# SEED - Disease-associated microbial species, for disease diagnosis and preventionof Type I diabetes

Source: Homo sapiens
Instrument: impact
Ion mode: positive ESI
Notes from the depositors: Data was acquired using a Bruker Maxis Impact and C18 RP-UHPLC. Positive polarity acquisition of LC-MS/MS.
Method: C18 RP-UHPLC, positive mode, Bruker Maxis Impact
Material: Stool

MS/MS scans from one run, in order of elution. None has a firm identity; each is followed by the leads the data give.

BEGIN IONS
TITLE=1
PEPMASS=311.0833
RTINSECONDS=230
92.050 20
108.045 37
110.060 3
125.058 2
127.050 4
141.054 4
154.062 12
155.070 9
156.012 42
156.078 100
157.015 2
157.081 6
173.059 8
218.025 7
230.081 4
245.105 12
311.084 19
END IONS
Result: Likely Sulfadimethoxine, COc1cc(NS(=O)(=O)c2ccc(N)cc2)nc(OC)n1 (C12H14N4O4S, [M+H]+). Likely class: Benzene and substituted derivatives. Estimated probability 0.79.
Structure candidates for C12H14N4O4S [M+H]+, most likely first: Sulfadimethoxine, COc1cc(NS(=O)(=O)c2ccc(N)cc2)nc(OC)n1 (79%); sulphamoprine, COc1cc(OC)nc(NS(=O)(=O)c2ccc(N)cc2)n1 (9%); Sulfadoxine, COc1ncnc(NS(=O)(=O)c2ccc(N)cc2)c1OC (5%); none of these (7%)
Peaks: 311.084 C12H15N4O4S+ (precursor); 245.105 C12H13N4O2+ (H2O2S lost); 156.012 C6H6NO2S+; 155.070 C8H11O3+; 108.045 C6H6NO+; 92.050 C6H6N+

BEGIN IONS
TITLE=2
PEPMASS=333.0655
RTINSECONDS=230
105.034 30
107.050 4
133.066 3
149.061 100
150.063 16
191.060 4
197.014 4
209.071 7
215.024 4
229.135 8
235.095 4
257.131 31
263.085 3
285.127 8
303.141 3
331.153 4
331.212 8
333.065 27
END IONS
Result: [M+Na]+ of C12H14N4O4S; a weak lead is Sulfadimethoxine, COc1cc(NS(=O)(=O)c2ccc(N)cc2)nc(OC)n1 or something close to it. A better scan would help confirm this. Estimated probability 0.68.
Structure candidates for C12H14N4O4S [M+Na]+, most likely first: Sulfadimethoxine, COc1cc(NS(=O)(=O)c2ccc(N)cc2)nc(OC)n1 (23%); none of these (77%)
Peaks: 333.065 C12H14N4NaO4S+ (precursor); 149.061 C9H9O2+; 105.034 C7H5O+

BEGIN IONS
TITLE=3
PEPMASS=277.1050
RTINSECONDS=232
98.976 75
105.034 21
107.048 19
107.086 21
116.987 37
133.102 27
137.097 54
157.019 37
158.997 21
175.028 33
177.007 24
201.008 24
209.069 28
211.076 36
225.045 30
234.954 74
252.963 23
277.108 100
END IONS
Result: Likely inorganic or metal-containing ion. A better scan would help confirm this. Estimated probability 0.72.

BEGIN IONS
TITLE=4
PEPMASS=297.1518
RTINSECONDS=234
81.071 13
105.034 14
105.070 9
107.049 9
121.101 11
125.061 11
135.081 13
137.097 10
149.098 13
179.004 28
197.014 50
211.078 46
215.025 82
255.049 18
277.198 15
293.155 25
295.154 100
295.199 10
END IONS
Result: Best ion formula, uncertain: C19H21O3+. A better scan would help confirm this. Much of the strong signal is not assigned to this ion.

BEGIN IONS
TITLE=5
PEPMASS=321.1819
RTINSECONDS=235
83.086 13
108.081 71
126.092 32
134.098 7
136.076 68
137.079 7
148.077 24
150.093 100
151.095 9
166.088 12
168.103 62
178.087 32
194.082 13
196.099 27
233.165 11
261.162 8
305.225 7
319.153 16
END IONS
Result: Ion C17H25N2O4+, likely [M+H]+ of C17H24N2O4; structure open. A better scan would help confirm this. Estimated probability 0.86.
Peaks: 261.162 C15H21N2O2+ (C2H4O2 lost); 233.165 C14H21N2O+ (C3H4O3 lost); 196.099 C10H14NO3+; 194.082 C10H12NO3+; 178.087 C10H12NO2+; 168.103 C9H14NO2+; 166.088 C9H12NO2+; 150.093 C9H12NO+; 148.077 C9H10NO+; 136.076 C8H10NO+; 134.098 C9H12N+; 126.092 C7H12NO+; 108.081 C7H10N+; 83.086 C6H11+

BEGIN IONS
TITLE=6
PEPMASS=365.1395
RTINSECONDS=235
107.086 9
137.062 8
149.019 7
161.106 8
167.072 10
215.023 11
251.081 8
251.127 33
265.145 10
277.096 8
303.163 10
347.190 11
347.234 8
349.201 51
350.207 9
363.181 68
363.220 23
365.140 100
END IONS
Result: Best ion formula, uncertain: C20H22NaO5+. Another ion of the same compound would help confirm this.

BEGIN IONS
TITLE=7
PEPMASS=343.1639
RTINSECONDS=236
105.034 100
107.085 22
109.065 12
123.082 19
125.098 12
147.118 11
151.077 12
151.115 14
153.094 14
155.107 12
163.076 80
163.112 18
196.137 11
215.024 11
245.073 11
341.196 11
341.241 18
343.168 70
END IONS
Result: Best ion formula, uncertain: C19H23N2O4+. A better scan would help confirm this. Estimated probability 0.69.
Peaks: 343.168 C19H23N2O4+ (precursor); 245.073 C16H9N2O+ (C3H14O3 lost); 163.112 C11H15O+; 163.076 C10H11O2+; 155.107 C9H15O2+; 147.118 C11H15+; 123.082 C8H11O+; 109.065 C7H9O+; 107.085 C8H11+; 105.034 C7H5O+

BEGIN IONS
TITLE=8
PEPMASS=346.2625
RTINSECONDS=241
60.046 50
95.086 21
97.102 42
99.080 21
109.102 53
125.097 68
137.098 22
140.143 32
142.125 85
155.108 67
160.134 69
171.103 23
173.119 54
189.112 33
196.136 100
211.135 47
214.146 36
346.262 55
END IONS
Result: Best ion formula, uncertain: C18H36NO5+. A better scan would help confirm this. Estimated probability 0.56.
Peaks: 346.262 C18H36NO5+ (precursor); 214.146 C11H20NO3+; 189.112 C9H17O4+; 171.103 C9H15O3+; 160.134 C8H18NO2+; 155.108 C9H15O2+; 140.143 C9H18N+; 125.097 C8H13O+; 109.102 C8H13+; 99.080 C6H11O+; 97.102 C7H13+; 95.086 C7H11+; 60.046 C2H6NO+

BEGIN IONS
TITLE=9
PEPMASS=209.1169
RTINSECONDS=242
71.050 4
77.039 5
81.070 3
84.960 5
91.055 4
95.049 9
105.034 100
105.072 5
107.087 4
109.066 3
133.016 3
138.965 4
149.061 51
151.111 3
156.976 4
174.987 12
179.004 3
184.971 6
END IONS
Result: Ion C12H17O3+, likely [M+H]+ of C12H16O3; structure open. Likely class: Benzene and substituted derivatives. A better scan would help confirm this. Estimated probability 0.87.
Structure candidates for C12H16O3 [M+H]+, most likely first: 2-propoxyethyl benzoate, CCCOCCOC(=O)c1ccccc1 (39%); 2-propan-2-yloxyethyl benzoate, CC(C)OCCOC(=O)c1ccccc1 (14%); none of these (47%)
Peaks: 149.061 C9H9O2+ (C3H8O lost); 107.087 C8H11+; 105.034 C7H5O+; 95.049 C6H7O+; 91.055 C7H7+; 77.039 C6H5+

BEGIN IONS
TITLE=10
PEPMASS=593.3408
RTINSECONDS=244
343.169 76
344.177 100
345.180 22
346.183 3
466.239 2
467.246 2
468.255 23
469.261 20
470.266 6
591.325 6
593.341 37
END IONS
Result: Best ion formula, uncertain: C33H45N4O6+. A better scan would help confirm this. Estimated probability 0.70.
Peaks: 469.261 C28H37O6+; 468.255 C31H34NO3+; 344.177 C22H22N3O+; 343.169 C24H23O2+

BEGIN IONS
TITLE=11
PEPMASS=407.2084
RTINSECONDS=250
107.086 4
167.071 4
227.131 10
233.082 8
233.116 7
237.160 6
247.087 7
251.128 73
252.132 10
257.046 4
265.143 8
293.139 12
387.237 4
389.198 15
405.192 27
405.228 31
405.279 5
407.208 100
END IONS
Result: Best ion formula, uncertain: C20H32NaO7+. A better scan would help confirm this.

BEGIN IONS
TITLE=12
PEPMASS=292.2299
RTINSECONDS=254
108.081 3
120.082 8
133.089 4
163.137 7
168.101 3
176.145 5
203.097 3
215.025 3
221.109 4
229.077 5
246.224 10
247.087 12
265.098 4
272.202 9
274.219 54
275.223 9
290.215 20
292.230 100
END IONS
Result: Ion C18H30NO2+, likely [M+H]+ of C18H29NO2; structure open. A better scan would help confirm this. Estimated probability 0.73.
Peaks: 292.230 C18H30NO2+ (precursor); 274.219 C18H28NO+ (H2O lost); 246.224 C17H28N+ (CH2O2 lost); 176.145 C12H18N+; 168.101 C9H14NO2+; 120.082 C8H10N+; 108.081 C7H10N+

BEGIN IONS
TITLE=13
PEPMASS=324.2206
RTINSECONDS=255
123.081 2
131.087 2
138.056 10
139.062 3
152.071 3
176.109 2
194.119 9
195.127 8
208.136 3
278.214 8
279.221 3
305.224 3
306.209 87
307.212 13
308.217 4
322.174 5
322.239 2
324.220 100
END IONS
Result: Best ion formula, uncertain: C18H30NO4+. A better scan would help confirm this. Estimated probability 0.76.
Peaks: 306.209 C18H28NO3+ (H2O lost); 278.214 C17H28NO2+ (CH2O2 lost); 194.119 C11H16NO2+; 138.056 C7H8NO2+

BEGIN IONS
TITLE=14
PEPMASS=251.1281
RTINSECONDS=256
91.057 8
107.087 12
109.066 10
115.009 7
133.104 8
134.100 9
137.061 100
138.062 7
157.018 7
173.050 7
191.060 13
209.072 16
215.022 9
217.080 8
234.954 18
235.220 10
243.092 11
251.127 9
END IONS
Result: Best ion formula, uncertain: C14H19O4+. A better scan would help confirm this. Estimated probability 0.81.
Peaks: 251.127 C14H19O4+ (precursor); 137.061 C8H9O2+; 109.066 C7H9O+; 107.087 C8H11+

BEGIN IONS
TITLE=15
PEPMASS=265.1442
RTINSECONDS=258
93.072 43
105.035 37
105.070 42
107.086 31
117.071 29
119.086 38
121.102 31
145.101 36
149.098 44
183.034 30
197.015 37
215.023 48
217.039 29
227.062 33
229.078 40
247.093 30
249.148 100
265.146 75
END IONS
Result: Composition C15H21O4+; not identified further. Much of the strong signal is not assigned to this ion.

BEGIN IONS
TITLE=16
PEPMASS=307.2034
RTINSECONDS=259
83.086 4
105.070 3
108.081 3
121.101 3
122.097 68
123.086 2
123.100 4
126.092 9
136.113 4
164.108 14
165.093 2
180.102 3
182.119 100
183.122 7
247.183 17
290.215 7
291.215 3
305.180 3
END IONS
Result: Best ion formula, uncertain: C17H27N2O3+. Estimated probability 0.51.
Peaks: 247.183 C15H23N2O+ (C2H4O2 lost); 182.119 C10H16NO2+; 164.108 C10H14NO+; 136.113 C9H14N+; 126.092 C7H12NO+; 122.097 C8H12N+; 83.086 C6H11+

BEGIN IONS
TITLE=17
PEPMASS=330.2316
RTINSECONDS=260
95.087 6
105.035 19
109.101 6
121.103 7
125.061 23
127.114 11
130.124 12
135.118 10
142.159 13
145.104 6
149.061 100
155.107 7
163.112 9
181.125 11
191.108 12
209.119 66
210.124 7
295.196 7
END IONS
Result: Ion C17H32NO5+, likely [M+NH4]+ of C17H28O5; structure open. A better scan would help confirm this. Estimated probability 0.72.
Peaks: 163.112 C11H15O+; 155.107 C9H15O2+; 149.061 C9H9O2+; 135.118 C10H15+; 121.103 C9H13+; 109.101 C8H13+; 105.035 C7H5O+; 95.087 C7H11+

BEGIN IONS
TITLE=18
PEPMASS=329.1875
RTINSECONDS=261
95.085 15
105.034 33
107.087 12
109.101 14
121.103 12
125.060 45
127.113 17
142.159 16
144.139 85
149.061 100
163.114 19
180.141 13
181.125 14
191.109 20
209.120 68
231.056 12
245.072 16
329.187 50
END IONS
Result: Best ion formula, uncertain: C17H26N2NaO3+. A better scan would help confirm this. Estimated probability 0.65.
Peaks: 191.109 C12H15O2+; 149.061 C9H9O2+; 144.139 C8H18NO+; 142.159 C9H20N+; 127.113 C8H15O+; 125.060 C7H9O2+; 109.101 C8H13+; 107.087 C8H11+; 105.034 C7H5O+

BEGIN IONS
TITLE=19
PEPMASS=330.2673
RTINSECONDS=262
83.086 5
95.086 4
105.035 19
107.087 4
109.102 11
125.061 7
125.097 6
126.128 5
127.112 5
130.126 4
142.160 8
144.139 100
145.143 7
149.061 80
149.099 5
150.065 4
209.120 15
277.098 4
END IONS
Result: Best ion formula, uncertain: C18H36NO4+. Estimated probability 0.50.
Peaks: 149.061 C9H9O2+; 144.139 C8H18NO+; 142.160 C9H20N+; 127.112 C8H15O+; 126.128 C8H16N+; 125.097 C8H13O+; 109.102 C8H13+; 105.035 C7H5O+; 95.086 C7H11+; 83.086 C6H11+

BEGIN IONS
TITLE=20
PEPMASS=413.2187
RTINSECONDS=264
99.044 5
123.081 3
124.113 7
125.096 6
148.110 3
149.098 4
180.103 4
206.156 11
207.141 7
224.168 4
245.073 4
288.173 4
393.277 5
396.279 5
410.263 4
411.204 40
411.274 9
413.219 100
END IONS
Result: Best ion formula, uncertain: C19H34NaO8+. Another ion of the same compound would help confirm this.

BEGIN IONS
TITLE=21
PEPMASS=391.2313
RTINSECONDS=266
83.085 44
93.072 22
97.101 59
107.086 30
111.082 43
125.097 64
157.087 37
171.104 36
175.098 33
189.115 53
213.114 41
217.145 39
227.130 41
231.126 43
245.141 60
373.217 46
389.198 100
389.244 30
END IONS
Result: Best ion formula, uncertain: C19H35O8+. A better scan would help confirm this.

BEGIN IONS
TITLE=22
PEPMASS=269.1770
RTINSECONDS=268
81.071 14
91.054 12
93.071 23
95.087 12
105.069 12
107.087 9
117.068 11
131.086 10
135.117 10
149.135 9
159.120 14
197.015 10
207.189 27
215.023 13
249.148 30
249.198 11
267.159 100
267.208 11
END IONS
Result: Best ion formula, uncertain: C15H25O4+. A better scan would help confirm this.

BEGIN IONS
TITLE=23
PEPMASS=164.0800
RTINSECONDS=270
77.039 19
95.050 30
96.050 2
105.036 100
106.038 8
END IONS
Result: Best ion formula, uncertain: C10H11O2+. The selected precursor is its M+1 isotope peak.

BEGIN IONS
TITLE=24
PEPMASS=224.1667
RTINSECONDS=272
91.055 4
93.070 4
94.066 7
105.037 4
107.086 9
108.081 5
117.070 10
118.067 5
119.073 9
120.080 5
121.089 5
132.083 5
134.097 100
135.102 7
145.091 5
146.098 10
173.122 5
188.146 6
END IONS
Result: Ion C13H22NO2+, likely [M+H]+ of C13H21NO2; structure open. A better scan would help confirm this. Estimated probability 0.73.
Peaks: 146.098 C10H12N+ (C3H10O2 lost); 134.097 C9H12N+ (C4H10O2 lost); 120.080 C8H10N+; 117.070 C9H9+; 108.081 C7H10N+; 107.086 C8H11+; 94.066 C6H8N+

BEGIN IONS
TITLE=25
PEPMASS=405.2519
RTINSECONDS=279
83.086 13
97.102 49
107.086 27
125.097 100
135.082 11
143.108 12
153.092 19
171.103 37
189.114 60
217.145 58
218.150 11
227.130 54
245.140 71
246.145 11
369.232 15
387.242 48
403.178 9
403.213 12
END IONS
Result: Best ion formula, uncertain: C20H37O8+.
Peaks: 245.140 C12H21O5+; 227.130 C12H19O4+; 217.145 C11H21O4+; 189.114 C9H17O4+; 171.103 C9H15O3+; 153.092 C9H13O2+; 143.108 C8H15O2+; 135.082 C9H11O+; 125.097 C8H13O+; 107.086 C8H11+; 97.102 C7H13+; 83.086 C6H11+
